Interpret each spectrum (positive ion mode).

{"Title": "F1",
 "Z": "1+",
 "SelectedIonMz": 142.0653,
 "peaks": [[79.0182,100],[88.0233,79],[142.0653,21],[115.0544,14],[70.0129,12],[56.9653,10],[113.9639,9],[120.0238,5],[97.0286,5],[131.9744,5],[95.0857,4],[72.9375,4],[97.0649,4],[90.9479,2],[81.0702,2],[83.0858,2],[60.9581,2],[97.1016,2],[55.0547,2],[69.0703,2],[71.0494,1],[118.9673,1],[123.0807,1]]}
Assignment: Composition C10H8N+; not identified further. May be an in-source fragment. Much of the strong signal is not assigned to this ion. tR 162 s.

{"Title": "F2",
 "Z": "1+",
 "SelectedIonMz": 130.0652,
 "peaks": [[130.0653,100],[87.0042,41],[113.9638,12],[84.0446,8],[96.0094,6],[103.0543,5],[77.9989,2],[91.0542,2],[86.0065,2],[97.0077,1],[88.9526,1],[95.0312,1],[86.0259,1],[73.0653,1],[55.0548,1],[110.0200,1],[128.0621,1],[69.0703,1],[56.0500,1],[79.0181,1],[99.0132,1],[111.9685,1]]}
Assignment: Composition C9H8N+; not identified further. This scan alone may not settle the call. tR 166 s.

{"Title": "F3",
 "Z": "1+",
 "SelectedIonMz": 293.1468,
 "peaks": [[293.1469,100,"C13H22N2NaO4+ (precursor)"],[276.1202,12,"C13H19NNaO4+"],[169.0585,12,"C5H10N2NaO3+"],[152.0320,10,"C5H7NNaO3+"],[151.0479,9,"C5H8N2NaO2+"],[123.0530,3,"C4H8N2NaO+"],[124.0368,2,"C4H7NNaO2+"],[275.1355,1,"C13H20N2NaO3+"],[274.2379,1],[73.0651,1,"C4H9O+"],[248.1268,1,"C12H19NNaO3+"],[170.0615,1],[131.1070,1,"C7H15O2+"],[277.1239,1],[197.0815,1,"C10H13O4+"],[145.0862,1,"C7H13O3+"]]}
Assignment: Tentatively the lipid FA 8:1 amide of glutamine (C13H22N2O4, [M+Na]+). tR 163 s.

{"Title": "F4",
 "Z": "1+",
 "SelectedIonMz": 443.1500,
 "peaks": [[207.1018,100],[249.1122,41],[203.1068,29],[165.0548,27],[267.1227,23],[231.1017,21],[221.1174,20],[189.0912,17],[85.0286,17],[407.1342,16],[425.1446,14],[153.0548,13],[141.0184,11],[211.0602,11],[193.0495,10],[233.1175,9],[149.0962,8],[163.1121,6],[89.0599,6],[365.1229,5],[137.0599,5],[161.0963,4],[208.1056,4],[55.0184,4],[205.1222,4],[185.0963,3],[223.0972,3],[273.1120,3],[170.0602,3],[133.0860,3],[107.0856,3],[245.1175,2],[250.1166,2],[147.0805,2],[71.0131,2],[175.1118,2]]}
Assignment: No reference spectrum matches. Ranked ion formulas (unconfirmed): C27H23O6+, score 0.44; C15H27N2O13+, score 0.35; C18H28NaO11+, score 0.15. Low-mass fragments fit 163.1121 C11H15O+, 153.0548 C8H9O3+, 89.0599 C4H9O2+, 85.0286 C4H5O2+. tR 162 s.

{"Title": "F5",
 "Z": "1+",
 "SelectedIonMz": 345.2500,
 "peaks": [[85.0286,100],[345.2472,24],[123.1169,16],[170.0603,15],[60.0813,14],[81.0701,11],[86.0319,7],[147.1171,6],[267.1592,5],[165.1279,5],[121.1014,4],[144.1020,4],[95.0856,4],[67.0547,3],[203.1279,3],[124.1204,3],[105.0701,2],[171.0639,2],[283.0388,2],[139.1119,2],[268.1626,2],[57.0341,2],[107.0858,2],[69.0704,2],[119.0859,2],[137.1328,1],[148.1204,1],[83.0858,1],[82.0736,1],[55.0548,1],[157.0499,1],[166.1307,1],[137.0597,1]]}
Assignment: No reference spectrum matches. Ranked ion formulas (unconfirmed): C16H33N4O4+, score 0.72. Top candidate: [M+H]+ of C16H32N4O4. Under C16H33N4O4+: peaks explained: 170.0603 C11H8NO+, 165.1279 C11H17O+, 147.1171 C11H15+, 123.1169 C9H15+, 121.1014 C9H13+, 85.0286 C4H5O2+, 81.0701 C6H9+, 60.0813 C3H10N+. tR 161 s.

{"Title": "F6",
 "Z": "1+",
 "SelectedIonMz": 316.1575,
 "peaks": [[135.1169,100,"C10H15+"],[170.0603,45,"C11H8NO+"],[122.0272,17,"C3H8NO2S+"],[107.0856,16,"C8H11+"],[93.0700,16,"C7H9+"],[130.0500,10,"C5H8NO3+"],[164.0378,9,"C5H10NO3S+"],[136.1203,5],[84.0446,3],[95.0857,2],[153.1277,2],[146.0274,2],[109.1013,2],[76.0218,2],[118.0321,1],[88.0395,1],[79.0543,1]]}
Assignment: Ion formula probably C15H26NO4S+. tR 165 s.

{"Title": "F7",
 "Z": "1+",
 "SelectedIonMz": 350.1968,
 "peaks": [[147.0806,100,"C10H11O+"],[350.1967,35,"C19H28NO5+ (precursor)"],[85.0286,12,"C4H5O2+"],[145.0497,10,"C6H9O4+"],[60.0813,9],[148.0839,4],[144.1020,3],[119.0856,2],[107.0491,1]]}
Assignment: Ion formula probably C19H28NO5+. This ion alone may not settle the call. tR 164 s.

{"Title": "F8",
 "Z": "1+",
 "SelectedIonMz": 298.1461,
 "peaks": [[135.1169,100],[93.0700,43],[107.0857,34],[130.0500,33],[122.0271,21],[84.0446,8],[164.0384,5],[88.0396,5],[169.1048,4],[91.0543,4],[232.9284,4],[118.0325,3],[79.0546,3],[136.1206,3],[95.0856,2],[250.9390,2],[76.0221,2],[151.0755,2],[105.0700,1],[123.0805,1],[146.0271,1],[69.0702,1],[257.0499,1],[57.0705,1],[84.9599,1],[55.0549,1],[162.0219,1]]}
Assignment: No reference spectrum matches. Ranked ion formulas (unconfirmed): C15H24NO3S+, score 0.50. Low-mass fragments fit 135.1169 C10H15+, 130.0500 C5H8NO3+, 107.0857 C8H11+, 93.0700 C7H9+, 84.0446 C4H6NO+. tR 165 s.

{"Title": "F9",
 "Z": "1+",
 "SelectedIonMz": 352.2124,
 "peaks": [[85.0286,100,"C4H5O2+"],[352.2124,52,"C19H30NO5+ (precursor)"],[147.0806,21,"C10H11O+"],[60.0813,12,"C3H10N+"],[191.1069,12,"C12H15O2+"],[293.1381,10,"C16H21O5+"],[144.1023,3],[130.0652,3],[107.0495,3],[221.1289,2],[86.0318,1],[148.0842,1]]}
Assignment: Ion C19H30NO5+, likely [M+H]+ of C19H29NO5; structure open. Likely class: Fatty Acyls. tR 168 s.

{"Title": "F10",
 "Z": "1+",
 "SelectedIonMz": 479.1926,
 "peaks": [[267.1184,100,"C21H15+"],[207.1017,89,"C12H15O3+"],[107.0492,88,"C7H7O+"],[249.1120,72,"C14H17O4+"],[285.1313,37],[268.1253,37,"C21H16+•"],[211.0602,26,"C10H11O5+"],[133.0648,24,"C9H9O+"],[250.1153,22],[147.0804,22,"C10H11O+"],[208.1050,21],[149.0962,21,"C10H13O+"],[203.1068,20,"C13H15O2+"],[231.1016,19,"C14H15O3+"],[159.0805,17,"C11H11O+"],[165.0548,14,"C9H9O3+"],[221.1176,12,"C13H17O3+"],[286.1360,12],[121.0648,10,"C8H9O+"],[101.0236,10,"C4H5O3+"],[189.0906,9,"C12H13O2+"],[447.3467,8],[173.0960,7,"C12H13O+"],[232.1056,7],[193.0491,6,"C10H9O4+"],[223.1334,6,"C13H19O3+"],[135.0807,6,"C9H11O+"],[153.0550,6,"C8H9O3+"],[150.0992,5],[204.1103,5],[141.0186,5,"C6H5O4+"],[212.0638,4],[205.1223,4],[107.0855,4],[85.0286,4],[167.0709,3]]}
Assignment: Ion C24H31O10+, likely [M+H]+ of C24H30O10; structure open. This scan alone may not settle the call. tR 160 s.

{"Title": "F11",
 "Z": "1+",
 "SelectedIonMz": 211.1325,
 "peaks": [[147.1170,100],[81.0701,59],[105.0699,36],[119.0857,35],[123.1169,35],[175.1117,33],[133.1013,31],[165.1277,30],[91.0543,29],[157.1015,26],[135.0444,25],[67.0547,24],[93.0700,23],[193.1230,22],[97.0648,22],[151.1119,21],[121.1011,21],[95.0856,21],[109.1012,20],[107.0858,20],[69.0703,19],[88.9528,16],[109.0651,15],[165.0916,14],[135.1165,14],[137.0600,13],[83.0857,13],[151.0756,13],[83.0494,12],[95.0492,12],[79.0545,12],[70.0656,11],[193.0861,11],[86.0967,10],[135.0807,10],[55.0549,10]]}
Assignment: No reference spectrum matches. No confident formula. Losses from the precursor: 2 H2O to 175.1117, CH2O2 to 165.1277, 3 H2O to 157.1015, CH2O2 + H2O to 147.1170. Low-mass fragments fit 165.1277 C11H17O+, 147.1170 C11H15+, 135.1165 C10H15+, 135.0807 C9H11O+, 133.1013 C10H13+, 123.1169 C9H15+, 121.1011 C9H13+, 119.0857 C9H11+, 109.1012 C8H13+, 109.0651 C7H9O+, 107.0858 C8H11+, 105.0699 C8H9+, 95.0856 C7H11+, 93.0700 C7H9+, 91.0543 C7H7+, 86.0967 C5H12N+, 83.0857 C6H11+, 83.0494 C5H7O+, 81.0701 C6H9+, 79.0545 C6H7+, 69.0703 C5H9+, 67.0547 C5H7+, 55.0549 C4H7+. tR 171 s.

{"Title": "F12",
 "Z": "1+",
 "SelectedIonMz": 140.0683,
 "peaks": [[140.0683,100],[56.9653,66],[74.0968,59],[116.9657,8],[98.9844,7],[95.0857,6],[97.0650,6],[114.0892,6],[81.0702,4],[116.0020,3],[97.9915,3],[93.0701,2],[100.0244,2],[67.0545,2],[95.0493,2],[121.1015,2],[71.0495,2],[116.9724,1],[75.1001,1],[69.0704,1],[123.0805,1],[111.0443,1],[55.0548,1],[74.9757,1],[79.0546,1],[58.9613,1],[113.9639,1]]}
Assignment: Ion formula probably C5H11NNaO2+. This spectrum alone may not be enough to confirm it. Much of the strong signal is not assigned to this ion. tR 168 s.

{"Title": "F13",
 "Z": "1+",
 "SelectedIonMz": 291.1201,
 "peaks": [[273.1094,100,"C14H18NaO4+"],[291.1207,34,"C14H20NaO5+ (precursor)"],[229.1205,13,"C13H18NaO2+"],[274.1127,7],[95.0859,7,"C7H11+"],[257.1566,5],[119.0861,5,"C9H11+"],[81.0701,5,"C6H9+"],[275.1683,4],[117.0695,4,"C9H9+"],[133.1007,4,"C10H13+"],[273.1530,3],[161.1329,3],[99.0443,3],[109.1015,3],[177.1275,2],[93.0700,2],[247.1314,2],[122.0270,2],[109.0649,2],[71.0497,2],[67.0547,2],[117.0550,2],[137.0599,2],[105.0701,2],[173.1325,2],[135.1178,2],[159.1176,2],[282.9059,2],[83.0860,2],[179.1436,2],[69.0705,2],[85.0652,1],[251.0601,1],[84.9602,1],[149.1331,1]]}
Assignment: Ion C14H20NaO5+, likely [M+Na]+ of C14H20O5; structure open. tR 171 s.

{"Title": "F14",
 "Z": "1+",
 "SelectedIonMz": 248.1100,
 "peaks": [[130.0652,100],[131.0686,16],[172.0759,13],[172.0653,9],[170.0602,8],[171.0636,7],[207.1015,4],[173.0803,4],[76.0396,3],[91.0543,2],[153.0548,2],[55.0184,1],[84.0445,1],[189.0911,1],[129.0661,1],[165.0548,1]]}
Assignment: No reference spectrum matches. Ranked ion formulas (unconfirmed): C14H18NOS+, score 0.23. Low-mass fragments fit 130.0652 C9H8N+. tR 161 s.

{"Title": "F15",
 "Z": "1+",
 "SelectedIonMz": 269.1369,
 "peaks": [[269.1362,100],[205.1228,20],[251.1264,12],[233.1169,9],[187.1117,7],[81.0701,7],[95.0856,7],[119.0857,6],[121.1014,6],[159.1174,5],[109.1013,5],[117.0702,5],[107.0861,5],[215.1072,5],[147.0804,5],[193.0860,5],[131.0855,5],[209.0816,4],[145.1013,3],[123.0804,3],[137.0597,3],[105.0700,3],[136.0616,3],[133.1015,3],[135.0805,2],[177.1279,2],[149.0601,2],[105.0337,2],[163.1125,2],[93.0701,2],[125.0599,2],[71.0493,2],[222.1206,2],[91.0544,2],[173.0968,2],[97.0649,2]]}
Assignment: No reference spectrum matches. No confident formula. Losses from the precursor: H2O to 251.1264, 2 H2O to 233.1169. Low-mass fragments fit 159.1174 C12H15+, 145.1013 C11H13+, 133.1015 C10H13+, 131.0855 C10H11+, 125.0599 C7H9O2+, 121.1014 C9H13+, 119.0857 C9H11+, 117.0702 C9H9+, 109.1013 C8H13+, 107.0861 C8H11+, 105.0700 C8H9+, 97.0649 C6H9O+, 95.0856 C7H11+, 93.0701 C7H9+, 91.0544 C7H7+, 81.0701 C6H9+, 71.0493 C4H7O+. tR 170 s.

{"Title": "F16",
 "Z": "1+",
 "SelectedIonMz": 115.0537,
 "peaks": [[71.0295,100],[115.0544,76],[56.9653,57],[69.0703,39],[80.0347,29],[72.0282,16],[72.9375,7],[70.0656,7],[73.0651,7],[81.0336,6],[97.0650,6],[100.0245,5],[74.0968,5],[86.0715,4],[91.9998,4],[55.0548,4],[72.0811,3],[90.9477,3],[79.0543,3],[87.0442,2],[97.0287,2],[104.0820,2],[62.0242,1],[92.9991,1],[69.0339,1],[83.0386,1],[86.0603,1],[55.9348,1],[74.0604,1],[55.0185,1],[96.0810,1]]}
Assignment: Ion formula probably C9H7+. May be an in-source fragment. Much of the strong signal is not assigned to this ion. tR 162 s.

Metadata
Source: Homo sapiens
MS platform: Q Exactive
Method: C18 positive ESI, Q Exactive
Material: urine
Clinical group: healthy
Extract: methanol
Project: Amerindians UrbanizationGradient
Keywords: feces, urine, skin, urban
